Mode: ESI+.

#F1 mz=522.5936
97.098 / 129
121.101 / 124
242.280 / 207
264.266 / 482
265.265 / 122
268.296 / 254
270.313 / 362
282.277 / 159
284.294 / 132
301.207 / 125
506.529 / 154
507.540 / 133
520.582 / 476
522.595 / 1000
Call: The ion is C36H76N+. tR 11.1 min.

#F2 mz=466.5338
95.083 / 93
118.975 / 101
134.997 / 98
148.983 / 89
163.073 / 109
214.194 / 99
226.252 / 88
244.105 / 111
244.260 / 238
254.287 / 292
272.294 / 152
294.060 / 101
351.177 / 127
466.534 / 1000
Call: Best ion formula, uncertain: C32H68N+. A better scan would help confirm this. Some main peaks are unassigned, so the spectrum may be mixed. tR 11.1 min.

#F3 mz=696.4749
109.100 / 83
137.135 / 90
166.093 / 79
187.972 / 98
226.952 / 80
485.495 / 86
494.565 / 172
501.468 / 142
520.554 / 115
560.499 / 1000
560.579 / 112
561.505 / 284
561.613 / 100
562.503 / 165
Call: Fragments with one fitting formula: 109.100 C8H13+. tR 11.2 min.

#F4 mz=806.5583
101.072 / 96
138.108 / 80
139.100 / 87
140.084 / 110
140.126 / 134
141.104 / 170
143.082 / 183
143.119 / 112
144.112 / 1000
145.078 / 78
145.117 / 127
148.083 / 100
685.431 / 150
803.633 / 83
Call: Best ion formula, uncertain: C46H81NO8P+. A better scan would help confirm this. Some main peaks are unassigned, so the spectrum may be mixed. tR 11.4 min.

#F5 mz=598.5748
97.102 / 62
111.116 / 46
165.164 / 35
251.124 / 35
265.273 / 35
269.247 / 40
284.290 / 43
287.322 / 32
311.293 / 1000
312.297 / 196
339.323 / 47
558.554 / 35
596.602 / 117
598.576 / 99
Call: Best ion formula, uncertain: C37H76NO4+. tR 11.5 min.
Fragment ions: 598.576 C37H76NO4+ precursor; 339.323 C22H43O2+; 311.293 C20H39O2+; 269.247 C17H33O2+; 111.116 C8H15+; 97.102 C7H13+

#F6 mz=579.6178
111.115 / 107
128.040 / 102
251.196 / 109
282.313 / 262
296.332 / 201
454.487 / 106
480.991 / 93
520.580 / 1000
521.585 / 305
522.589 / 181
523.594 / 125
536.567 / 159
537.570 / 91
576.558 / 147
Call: Candidate ion formulas, none certain: C38H79N2O+ 0.14. tR 11.6 min.

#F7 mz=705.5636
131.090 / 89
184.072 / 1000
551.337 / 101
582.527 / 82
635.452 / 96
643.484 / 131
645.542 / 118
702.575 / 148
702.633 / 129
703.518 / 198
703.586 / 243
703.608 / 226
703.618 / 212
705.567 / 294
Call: Losses from the precursor: C2H4O2 to 645.542. tR 11.6 min.

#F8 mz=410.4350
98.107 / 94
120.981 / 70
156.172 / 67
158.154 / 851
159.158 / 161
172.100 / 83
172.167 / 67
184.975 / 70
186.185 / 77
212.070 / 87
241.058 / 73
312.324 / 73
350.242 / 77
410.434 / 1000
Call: Best ion formula, uncertain: C27H56NO+. A better scan would help confirm this. tR 11.8 min.
Fragment ions: 410.434 C27H56NO+ precursor; 312.324 C20H42NO+ (loss of C7H14); 186.185 C11H24NO+; 158.154 C9H20NO+

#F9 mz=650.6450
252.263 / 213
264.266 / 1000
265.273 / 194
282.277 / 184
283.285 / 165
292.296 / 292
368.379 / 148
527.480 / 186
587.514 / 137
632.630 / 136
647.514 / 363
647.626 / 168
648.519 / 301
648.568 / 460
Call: The ion is C42H84NO3+. A better scan would help confirm this. Some main peaks are unassigned, so the spectrum may be mixed. tR 11.9 min.

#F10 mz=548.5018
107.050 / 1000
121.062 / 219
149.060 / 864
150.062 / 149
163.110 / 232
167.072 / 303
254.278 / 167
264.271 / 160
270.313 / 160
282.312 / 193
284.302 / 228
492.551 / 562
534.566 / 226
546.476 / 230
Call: Best ion formula, uncertain: C35H66NO3+. Some main peaks are unassigned, so the spectrum may be mixed. tR 12.1 min.

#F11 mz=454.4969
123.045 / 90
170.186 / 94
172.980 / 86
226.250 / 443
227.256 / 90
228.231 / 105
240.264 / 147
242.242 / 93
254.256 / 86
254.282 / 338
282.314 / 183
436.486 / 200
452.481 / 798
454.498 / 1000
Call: Best ion formula, uncertain: C30H64NO+. tR 12.1 min.

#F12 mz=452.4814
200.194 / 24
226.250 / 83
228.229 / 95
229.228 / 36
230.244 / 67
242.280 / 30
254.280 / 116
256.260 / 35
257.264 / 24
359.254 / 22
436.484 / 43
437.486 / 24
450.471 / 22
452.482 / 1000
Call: Best ion formula, uncertain: C30H62NO+. A better scan would help confirm this. tR 12.1 min.

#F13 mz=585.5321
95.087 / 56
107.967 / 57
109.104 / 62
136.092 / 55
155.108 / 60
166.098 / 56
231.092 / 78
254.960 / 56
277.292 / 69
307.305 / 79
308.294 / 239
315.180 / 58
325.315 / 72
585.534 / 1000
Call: Best ion formula, uncertain: C38H69N2O2+. A better scan would help confirm this. tR 12.2 min.

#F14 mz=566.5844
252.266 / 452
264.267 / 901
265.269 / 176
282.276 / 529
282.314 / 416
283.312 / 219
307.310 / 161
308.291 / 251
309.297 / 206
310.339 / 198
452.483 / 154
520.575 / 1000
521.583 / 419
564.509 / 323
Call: Best ion formula, uncertain: C37H76NO2+. tR 12.2 min.

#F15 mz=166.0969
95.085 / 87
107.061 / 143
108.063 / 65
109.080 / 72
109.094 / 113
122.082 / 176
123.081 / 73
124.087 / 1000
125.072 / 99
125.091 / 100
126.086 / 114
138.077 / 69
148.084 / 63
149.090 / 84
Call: Likely formula C8H11N3O ([M+H]+, ion C8H12N3O+). tR 12.3 min.
Structure candidates for C8H11N3O [M+H]+, most likely first: 9% CC(=O)Nc1nc(N)ccc1C (in silico); 5% CC(=O)Nc1cc(C)cc(N)n1 (in silico); 3% CC(=O)Nc1ccc(C)c(N)n1 (in silico); 83% not listed
Fragment ions: 124.087 C6H10N3+ (loss of C2H2O); 107.061 C6H7N2+ (loss of C2H5NO); 95.085 C7H11+ (loss of CHN3O)

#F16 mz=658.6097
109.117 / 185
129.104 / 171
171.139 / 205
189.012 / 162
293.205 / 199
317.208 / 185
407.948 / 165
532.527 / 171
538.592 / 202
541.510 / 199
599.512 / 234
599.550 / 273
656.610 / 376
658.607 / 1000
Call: Best ion formula, uncertain: C41H81NNaO3+. Another ion of the same compound would help confirm this. Some main peaks are unassigned, so the spectrum may be mixed. tR 12.6 min.

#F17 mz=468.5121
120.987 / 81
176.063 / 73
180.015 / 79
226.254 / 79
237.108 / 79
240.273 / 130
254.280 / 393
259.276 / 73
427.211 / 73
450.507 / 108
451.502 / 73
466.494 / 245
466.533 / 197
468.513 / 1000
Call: Best ion formula, uncertain: C31H66NO+. A better scan would help confirm this. tR 12.7 min.

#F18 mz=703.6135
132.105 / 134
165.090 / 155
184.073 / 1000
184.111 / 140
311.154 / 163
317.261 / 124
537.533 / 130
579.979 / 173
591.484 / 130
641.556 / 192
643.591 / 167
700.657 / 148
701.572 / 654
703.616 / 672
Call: Losses from the precursor: C2H4O2 to 643.591. tR 12.8 min.

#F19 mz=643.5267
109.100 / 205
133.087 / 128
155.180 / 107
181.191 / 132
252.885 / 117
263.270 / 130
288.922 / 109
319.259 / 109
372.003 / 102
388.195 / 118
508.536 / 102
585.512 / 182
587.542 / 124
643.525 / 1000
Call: Best ion formula, uncertain: C41H71O5+. A better scan would help confirm this. tR 12.9 min.

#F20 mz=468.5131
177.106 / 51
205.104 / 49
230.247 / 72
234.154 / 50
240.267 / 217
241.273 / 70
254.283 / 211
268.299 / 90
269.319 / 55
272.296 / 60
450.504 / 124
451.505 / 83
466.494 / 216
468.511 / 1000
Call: Losses from the precursor: H2O to 450.504. Candidate ion formulas, none certain: C31H66NO+ 0.82. Top candidate: [M+H]+ of C31H65NO. Assuming C31H66NO+: assigned ions: 450.504 C31H64N+, 269.319 C19H41+, 268.299 C18H38N+, 254.283 C17H36N+, 240.267 C16H34N+, 230.247 C14H32NO+. tR 13.1 min.

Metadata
Sample origin: Homo sapiens
MS platform: maXis
Study design: Sputum from cystic fibrosis patients was cultured at different pH values (5 to 8.5) to see how pH changes the sputum metabolome. Each patient sample is compared across the pH series, with uncultured sputum and a control series (Con) also included.
Material: cystic fibrosis sputum
Dose: pH 6.5
Treatment: culture in medium at set pH
Clinical group: cystic fibrosis
Title: WinCF pH Experiment Dec 2015
